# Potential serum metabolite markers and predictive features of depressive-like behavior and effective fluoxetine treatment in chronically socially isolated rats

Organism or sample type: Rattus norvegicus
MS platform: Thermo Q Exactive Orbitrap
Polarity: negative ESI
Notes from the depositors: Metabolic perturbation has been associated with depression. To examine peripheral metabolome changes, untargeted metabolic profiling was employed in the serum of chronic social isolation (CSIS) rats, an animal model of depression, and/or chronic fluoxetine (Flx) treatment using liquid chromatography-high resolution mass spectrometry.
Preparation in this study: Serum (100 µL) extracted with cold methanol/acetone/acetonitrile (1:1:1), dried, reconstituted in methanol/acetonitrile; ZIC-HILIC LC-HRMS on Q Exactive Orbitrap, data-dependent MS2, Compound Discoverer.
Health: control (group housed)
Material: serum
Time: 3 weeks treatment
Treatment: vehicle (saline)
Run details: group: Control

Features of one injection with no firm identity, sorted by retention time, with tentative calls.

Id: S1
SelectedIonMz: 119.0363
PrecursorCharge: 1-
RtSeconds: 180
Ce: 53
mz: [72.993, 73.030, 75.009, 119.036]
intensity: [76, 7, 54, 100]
No formula scored well. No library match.

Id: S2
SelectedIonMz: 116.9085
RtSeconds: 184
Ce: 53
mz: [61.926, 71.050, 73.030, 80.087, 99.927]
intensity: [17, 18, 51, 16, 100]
No formula scored well. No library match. The spectrum may be mixed.

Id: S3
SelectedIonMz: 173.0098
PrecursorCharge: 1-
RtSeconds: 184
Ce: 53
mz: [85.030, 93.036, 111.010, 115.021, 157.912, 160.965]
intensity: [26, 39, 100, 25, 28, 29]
C6H5O6-; most likely C6H6O6 as [M-H]-. No structure assigned.

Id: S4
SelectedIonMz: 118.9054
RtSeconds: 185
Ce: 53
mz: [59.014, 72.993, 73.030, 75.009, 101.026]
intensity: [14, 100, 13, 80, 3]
No formula scored well. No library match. The spectrum may be mixed.

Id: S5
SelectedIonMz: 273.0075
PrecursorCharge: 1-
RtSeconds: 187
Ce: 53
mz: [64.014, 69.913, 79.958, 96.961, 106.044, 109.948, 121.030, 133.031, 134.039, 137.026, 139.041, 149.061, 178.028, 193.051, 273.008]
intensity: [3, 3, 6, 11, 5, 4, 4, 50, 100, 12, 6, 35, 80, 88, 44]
[M-H]- of C10H10O7S; best candidate, uncertain: ferulic acid 4-sulfate, COc1cc(C=CC(=O)O)ccc1OS(=O)(=O)O. Class: Cinnamic acids and derivatives.
Peak assignments: m/z 96.961 HO4S-; m/z 121.030 C7H5O2-; m/z 133.031 C8H5O2-; m/z 134.039 C8H6O2-•; m/z 137.026 C7H5O3-; m/z 139.041 C7H7O3-; m/z 149.061 C9H9O2-; m/z 178.028 C9H6O4-•; m/z 193.051 C10H9O4-; m/z 273.008 precursor
Structure candidates for C10H10O7S [M-H]-, most likely first: ferulic acid 4-sulfate, COc1cc(C=CC(=O)O)ccc1OS(=O)(=O)O: 0.56; Isoferulic acid 3-sulfate, COc1ccc(C=CC(=O)O)cc1OS(=O)(=O)O: 0.09; not listed: 0.35

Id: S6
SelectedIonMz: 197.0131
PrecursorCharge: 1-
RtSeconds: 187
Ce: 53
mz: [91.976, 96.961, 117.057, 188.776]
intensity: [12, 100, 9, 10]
C5H9O6S-; most likely C5H10O6S as [M-H]-. No structure assigned.
Peak assignments: m/z 96.961 HO4S-

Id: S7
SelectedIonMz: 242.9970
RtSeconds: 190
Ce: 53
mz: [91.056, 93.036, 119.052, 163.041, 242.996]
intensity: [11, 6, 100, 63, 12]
C9H7O6S-; most likely C9H8O6S as [M-H]-. No structure assigned.

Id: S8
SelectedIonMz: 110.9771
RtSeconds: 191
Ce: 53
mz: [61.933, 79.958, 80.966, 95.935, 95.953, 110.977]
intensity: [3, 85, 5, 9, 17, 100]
Likely inorganic or metal-containing ion.

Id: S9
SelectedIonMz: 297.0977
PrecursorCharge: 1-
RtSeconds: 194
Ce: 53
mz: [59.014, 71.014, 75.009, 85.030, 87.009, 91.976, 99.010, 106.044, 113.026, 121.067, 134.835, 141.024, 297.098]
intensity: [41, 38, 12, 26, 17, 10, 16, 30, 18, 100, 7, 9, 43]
C14H17O7-; most likely C14H18O7 as [M-H]-. No structure assigned.
Peak assignments: m/z 59.014 C2H3O2-; m/z 71.014 C3H3O2-; m/z 75.009 C2H3O3-; m/z 85.030 C4H5O2-; m/z 87.009 C3H3O3-; m/z 99.010 C4H3O3-; m/z 106.044 C7H6O-•; m/z 297.098 precursor
Structure candidates for C14H18O7 [M-H]-, most likely first: 4-ethylphenol glucuronide, CCc1ccc(OC2OC(C(=O)O)C(O)C(O)C2O)cc1: 0.17; 6-(3-ethylphenoxy)-3,4,5-trihydroxyoxane-2-carboxylic acid, CCc1cccc(OC2OC(C(=O)O)C(O)C(O)C2O)c1: 0.05; CCc1ccccc1OC1OC(C(=O)O)C(O)C(O)C1O (in silico): 0.03; not listed: 0.75

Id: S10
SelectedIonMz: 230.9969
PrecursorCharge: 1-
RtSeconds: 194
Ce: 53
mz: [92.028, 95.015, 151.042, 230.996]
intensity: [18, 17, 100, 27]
Best ion formula, uncertain: C8H7O6S-. A better scan would help confirm this.

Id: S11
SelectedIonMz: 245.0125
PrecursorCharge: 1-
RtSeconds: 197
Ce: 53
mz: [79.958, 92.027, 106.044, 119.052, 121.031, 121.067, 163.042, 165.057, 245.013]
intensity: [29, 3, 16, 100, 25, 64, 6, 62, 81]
Best ion formula, uncertain: C9H9O6S-. A better scan would help confirm this.

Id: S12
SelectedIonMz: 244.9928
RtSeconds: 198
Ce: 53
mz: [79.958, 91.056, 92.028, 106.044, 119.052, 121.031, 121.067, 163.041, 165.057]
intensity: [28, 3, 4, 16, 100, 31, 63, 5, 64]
Best ion formula, uncertain: C9H7O6S-. What was isolated is the M+2 isotope of that ion. The spectrum may be mixed.

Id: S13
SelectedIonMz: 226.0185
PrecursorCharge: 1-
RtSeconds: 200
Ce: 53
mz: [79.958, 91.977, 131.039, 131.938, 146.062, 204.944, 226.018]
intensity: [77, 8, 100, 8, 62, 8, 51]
Likely calcium adduct ion: CaC11H8NO2-.

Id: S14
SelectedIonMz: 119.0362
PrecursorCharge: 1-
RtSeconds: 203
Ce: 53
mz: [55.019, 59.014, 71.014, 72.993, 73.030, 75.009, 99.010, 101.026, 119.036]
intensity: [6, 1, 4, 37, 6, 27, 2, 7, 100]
Precursor loses H2O to 101.026. No formula scored well. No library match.

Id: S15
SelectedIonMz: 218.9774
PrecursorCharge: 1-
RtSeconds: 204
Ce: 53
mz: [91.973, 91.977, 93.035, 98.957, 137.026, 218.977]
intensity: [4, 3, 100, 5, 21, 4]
Best ion formula, uncertain: C7H5O6S-. What was isolated is the M+2 isotope of that ion.

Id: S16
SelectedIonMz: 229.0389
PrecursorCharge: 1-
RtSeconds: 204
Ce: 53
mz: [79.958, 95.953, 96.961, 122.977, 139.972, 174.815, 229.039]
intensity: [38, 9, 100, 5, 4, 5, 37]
Likely calcium adduct ion: CaC8H13O5-.

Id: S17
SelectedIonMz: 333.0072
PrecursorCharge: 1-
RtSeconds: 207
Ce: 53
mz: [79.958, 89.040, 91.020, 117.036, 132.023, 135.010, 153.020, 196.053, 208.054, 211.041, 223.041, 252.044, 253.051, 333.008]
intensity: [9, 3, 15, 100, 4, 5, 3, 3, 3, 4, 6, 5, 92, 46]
C15H9O7S-; most likely C15H10O7S as [M-H]-. No structure assigned.
Peak assignments: m/z 253.051 C15H9O4-; m/z 333.008 precursor
Structure candidates for C15H10O7S [M-H]-, most likely first: Daidzein 4'-sulfate, O=c1c(-c2ccc(OS(=O)(=O)O)cc2)coc2cc(O)ccc12: 0.07; O=c1cc(-c2cccc(OS(=O)(=O)O)c2)oc2cc(O)ccc12: 0.06; O=c1cc(-c2ccc(O)cc2)oc2ccc(OS(=O)(=O)O)cc12 (in silico): 0.03; O=c1cc(-c2ccc(O)cc2)oc2cc(OS(=O)(=O)O)ccc12 (in silico): 0.03; not listed: 0.81

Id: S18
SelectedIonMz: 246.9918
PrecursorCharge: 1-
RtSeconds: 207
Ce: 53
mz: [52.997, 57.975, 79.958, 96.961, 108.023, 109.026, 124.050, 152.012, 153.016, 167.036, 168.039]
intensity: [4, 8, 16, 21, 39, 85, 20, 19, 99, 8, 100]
C8H7O7S-; most likely C8H8O7S as [M-H]-. No structure assigned. Some main peaks are unassigned, so the spectrum may be mixed.

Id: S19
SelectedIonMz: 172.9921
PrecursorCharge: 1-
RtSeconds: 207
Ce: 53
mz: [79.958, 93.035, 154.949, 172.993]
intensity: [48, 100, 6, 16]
C6H5O4S-; most likely C6H6O4S as [M-H]-. No structure assigned.
Peak assignments: m/z 93.035 C6H5O-; m/z 172.993 precursor
Structure candidates for C6H6O4S [M-H]-, most likely first: O-phenolsulfonic acid, O=S(=O)(O)c1ccccc1O: 0.20; Phenylsulfate, O=S(=O)(O)Oc1ccccc1: 0.18; Phenolsulfonic acid, O=S(=O)(O)c1ccc(O)cc1: 0.09; m-Phenolsulfonic acid, O=S(=O)(O)c1cccc(O)c1: 0.09; 4-oxocyclohexa-1,5-diene-1-sulfonic acid, O=C1C=CC(S(=O)(=O)O)=CC1: 0.08; not listed: 0.36

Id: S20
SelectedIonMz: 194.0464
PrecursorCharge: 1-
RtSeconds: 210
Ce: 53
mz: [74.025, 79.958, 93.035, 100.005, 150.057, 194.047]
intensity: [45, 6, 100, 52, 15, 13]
The ion is C9H8NO4-. Class: Carboxylic acids and derivatives. A better scan would help confirm this.
Peak assignments: m/z 74.025 C2H4NO2-; m/z 93.035 C6H5O-; m/z 100.005 C3H2NO3-; m/z 150.057 C8H8NO2-; m/z 194.047 precursor

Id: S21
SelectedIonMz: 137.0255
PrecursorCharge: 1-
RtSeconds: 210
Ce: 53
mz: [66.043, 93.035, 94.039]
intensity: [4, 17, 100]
Precursor loses CO2 to 93.035. No formula scored well. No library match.

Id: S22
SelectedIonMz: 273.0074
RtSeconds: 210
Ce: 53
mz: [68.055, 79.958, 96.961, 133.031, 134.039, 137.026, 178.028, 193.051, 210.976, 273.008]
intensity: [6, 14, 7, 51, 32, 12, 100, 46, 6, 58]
[M-H]- of C10H10O7S; best candidate, uncertain: ferulic acid 4-sulfate, COc1cc(C=CC(=O)O)ccc1OS(=O)(=O)O. Class: Cinnamic acids and derivatives.
Peak assignments: m/z 96.961 HO4S-; m/z 133.031 C8H5O2-; m/z 134.039 C8H6O2-•; m/z 137.026 C7H5O3-; m/z 178.028 C9H6O4-•; m/z 193.051 C10H9O4-; m/z 273.008 precursor
Structure candidates for C10H10O7S [M-H]-, most likely first: ferulic acid 4-sulfate, COc1cc(C=CC(=O)O)ccc1OS(=O)(=O)O: 0.55; Isoferulic acid 3-sulfate, COc1ccc(C=CC(=O)O)cc1OS(=O)(=O)O: 0.09; not listed: 0.36
